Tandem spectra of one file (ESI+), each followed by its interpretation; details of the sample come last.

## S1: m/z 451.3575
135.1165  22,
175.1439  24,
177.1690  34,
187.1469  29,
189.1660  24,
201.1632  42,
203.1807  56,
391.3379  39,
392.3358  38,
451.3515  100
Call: The ion is C31H47O2+. Some main peaks are unassigned, so the spectrum may be mixed. Retention time: 419 s.

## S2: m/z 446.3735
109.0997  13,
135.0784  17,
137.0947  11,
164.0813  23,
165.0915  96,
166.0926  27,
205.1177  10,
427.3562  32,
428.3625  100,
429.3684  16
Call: Best ion formula, uncertain: C27H48N3O2+. Retention time: 421 s.

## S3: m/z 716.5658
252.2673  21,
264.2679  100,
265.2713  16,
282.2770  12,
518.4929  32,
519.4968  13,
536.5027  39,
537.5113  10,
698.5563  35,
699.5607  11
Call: C40H78NO9+; most likely C40H77NO9 as [M+H]+. No structure assigned. Likely class: Sphingolipids. This scan alone may not settle the call. Confidence 0.92. Retention time: 434 s.
Assigned peaks: 536.5027: C34H66NO3+; 282.2770: C18H36NO+; 264.2679: C18H34N+; 252.2673: C17H34N+

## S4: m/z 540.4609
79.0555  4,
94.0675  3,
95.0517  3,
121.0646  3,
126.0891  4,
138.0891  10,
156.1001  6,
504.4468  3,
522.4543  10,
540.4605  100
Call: By mass alone: 121.0646 C8H9O+. Retention time: 438 s.

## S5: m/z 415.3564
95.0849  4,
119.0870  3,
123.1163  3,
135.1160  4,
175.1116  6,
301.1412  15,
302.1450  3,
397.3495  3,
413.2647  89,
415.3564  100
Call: C28H47O2+; most likely C28H46O2 as [M+H]+. No structure assigned. Retention time: 441 s.

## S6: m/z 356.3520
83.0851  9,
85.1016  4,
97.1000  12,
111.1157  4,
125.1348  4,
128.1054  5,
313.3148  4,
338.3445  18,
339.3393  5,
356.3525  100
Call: By mass alone: 111.1157 C8H15+, 97.1000 C7H13+, 83.0851 C6H11+. Retention time: 448 s.

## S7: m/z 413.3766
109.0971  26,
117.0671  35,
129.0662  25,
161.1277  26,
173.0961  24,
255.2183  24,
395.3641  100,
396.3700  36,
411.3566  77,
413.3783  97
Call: Neutral losses: H2O to 395.3641. Candidate ion formulas, none certain: C29H49O+, score 0.80. Retention time: 449 s.

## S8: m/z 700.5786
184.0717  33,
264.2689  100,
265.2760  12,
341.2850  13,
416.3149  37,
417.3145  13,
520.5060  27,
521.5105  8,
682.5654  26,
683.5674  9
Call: Neutral losses: H2O to 682.5654. Retention time: 449 s.

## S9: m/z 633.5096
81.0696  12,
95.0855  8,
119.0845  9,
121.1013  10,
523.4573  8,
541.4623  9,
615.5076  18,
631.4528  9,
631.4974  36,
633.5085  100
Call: By mass alone: 119.0845 C9H11+, 95.0855 C7H11+, 81.0696 C6H9+. Retention time: 454 s.

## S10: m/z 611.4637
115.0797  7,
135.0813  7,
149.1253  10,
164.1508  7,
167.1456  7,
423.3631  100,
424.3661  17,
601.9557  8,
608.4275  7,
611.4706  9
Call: No annotation. Retention time: 460 s.

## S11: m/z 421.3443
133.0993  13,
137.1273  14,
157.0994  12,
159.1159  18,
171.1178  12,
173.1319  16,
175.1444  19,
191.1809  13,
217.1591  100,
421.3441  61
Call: By mass alone: 173.1319 C13H17+, 159.1159 C12H15+, 157.0994 C12H13+, 133.0993 C10H13+. Retention time: 463 s.

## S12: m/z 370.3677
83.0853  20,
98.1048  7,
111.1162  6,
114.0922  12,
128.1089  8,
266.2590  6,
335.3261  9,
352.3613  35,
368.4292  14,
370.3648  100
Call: Best ion formula, uncertain: C23H48NO2+. This scan alone may not settle the call. Retention time: 471 s.

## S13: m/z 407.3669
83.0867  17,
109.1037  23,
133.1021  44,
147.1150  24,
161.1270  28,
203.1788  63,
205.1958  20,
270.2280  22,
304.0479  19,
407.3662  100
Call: Best ion formula, uncertain: C30H47+. Retention time: 476 s.

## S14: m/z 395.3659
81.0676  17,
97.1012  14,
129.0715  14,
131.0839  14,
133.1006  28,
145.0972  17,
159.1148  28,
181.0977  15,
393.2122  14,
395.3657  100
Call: Best ion formula, uncertain: C29H47+. This scan alone may not settle the call. Retention time: 478 s.

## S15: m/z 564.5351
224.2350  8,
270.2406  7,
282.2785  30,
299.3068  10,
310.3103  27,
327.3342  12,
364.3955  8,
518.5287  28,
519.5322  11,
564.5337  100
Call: Best ion formula, uncertain: C36H70NO3+. Confidence 0.71. Retention time: 486 s.
Assigned peaks: 564.5337: C36H70NO3+ (precursor); 518.5287: C35H68NO+; 282.2785: C18H36NO+; 270.2406: C16H32NO2+; 224.2350: C15H30N+

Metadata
Organism: Homo sapiens
MS platform: maXis
Study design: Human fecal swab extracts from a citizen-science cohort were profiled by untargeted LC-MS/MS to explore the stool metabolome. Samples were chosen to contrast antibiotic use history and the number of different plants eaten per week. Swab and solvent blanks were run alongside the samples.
Extract: 90% ethanol
Material: feces (swab extract)
Dataset: AMG 500 09202016
